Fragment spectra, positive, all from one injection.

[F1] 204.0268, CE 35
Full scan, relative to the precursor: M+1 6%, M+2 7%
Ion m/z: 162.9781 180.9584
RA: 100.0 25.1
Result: Reads as inorganic or metal-containing ion. Eluted at 13.6 min.

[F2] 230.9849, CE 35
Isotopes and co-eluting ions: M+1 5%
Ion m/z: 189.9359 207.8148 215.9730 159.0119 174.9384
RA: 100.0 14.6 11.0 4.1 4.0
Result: Reads as inorganic or metal-containing ion. Eluted at 13.8 min.

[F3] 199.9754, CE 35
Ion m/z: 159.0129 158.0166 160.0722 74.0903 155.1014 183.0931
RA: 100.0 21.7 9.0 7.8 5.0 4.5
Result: Reads as inorganic or metal-containing ion. A better scan would help confirm this. The spectrum may be mixed. Eluted at 15.1 min.

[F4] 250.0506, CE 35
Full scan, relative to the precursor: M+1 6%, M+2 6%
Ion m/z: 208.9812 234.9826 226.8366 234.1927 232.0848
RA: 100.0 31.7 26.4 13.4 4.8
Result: Reads as inorganic or metal-containing ion. A better scan would help confirm this. Eluted at 15.7 min.

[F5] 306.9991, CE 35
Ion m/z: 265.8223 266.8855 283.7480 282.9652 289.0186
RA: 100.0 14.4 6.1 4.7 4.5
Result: Reads as inorganic or metal-containing ion. Eluted at 16.1 min.

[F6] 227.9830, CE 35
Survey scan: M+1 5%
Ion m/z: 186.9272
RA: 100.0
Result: Reads as inorganic or metal-containing ion. Eluted at 17.2 min.

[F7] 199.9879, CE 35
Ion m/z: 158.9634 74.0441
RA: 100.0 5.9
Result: Reads as inorganic or metal-containing ion. The spectrum may be mixed. Eluted at 20.3 min.

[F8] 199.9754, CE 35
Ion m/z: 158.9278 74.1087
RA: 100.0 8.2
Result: Reads as inorganic or metal-containing ion. The spectrum may be mixed. Eluted at 20.6 min.

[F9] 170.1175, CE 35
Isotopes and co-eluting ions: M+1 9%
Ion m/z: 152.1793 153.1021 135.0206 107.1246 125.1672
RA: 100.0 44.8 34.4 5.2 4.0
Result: Best ion formula, uncertain: C9H16NO2+. Another ion of the same compound would help confirm this. Much of the strong signal is not assigned to this ion. Eluted at 21.9 min.

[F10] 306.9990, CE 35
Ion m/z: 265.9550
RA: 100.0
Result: Reads as inorganic or metal-containing ion. Eluted at 22.0 min.

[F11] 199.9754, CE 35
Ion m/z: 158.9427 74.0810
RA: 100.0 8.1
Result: Reads as inorganic or metal-containing ion. The spectrum may be mixed. Eluted at 22.4 min.

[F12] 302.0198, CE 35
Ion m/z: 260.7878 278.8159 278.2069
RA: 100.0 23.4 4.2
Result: Reads as inorganic or metal-containing ion. Eluted at 25.7 min.

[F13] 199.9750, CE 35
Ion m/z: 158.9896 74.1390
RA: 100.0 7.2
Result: Reads as inorganic or metal-containing ion. A better scan would help confirm this. The spectrum may be mixed. Eluted at 28.6 min.

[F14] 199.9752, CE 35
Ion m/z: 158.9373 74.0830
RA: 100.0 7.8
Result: Reads as inorganic or metal-containing ion. The spectrum may be mixed. Eluted at 29.3 min.

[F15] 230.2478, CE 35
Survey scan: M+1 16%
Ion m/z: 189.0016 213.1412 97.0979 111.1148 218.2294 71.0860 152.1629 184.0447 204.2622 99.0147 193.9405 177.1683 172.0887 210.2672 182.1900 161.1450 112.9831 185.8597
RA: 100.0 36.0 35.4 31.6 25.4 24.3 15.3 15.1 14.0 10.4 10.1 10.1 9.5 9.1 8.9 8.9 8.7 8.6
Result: Best ion formula, uncertain: C14H32NO+. Much of the strong signal is not assigned to this ion. Eluted at 35.1 min.

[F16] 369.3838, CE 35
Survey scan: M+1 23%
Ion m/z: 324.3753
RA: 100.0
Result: Best ion formula, uncertain: C23H49N2O+. A better scan would help confirm this. Eluted at 43.0 min.

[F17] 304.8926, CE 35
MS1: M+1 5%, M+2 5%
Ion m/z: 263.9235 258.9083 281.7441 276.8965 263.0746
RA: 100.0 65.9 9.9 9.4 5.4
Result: Reads as inorganic or metal-containing ion. Eluted at 57.0 min.

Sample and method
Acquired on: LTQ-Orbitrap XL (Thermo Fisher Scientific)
Sample metadata: blank injection
Title: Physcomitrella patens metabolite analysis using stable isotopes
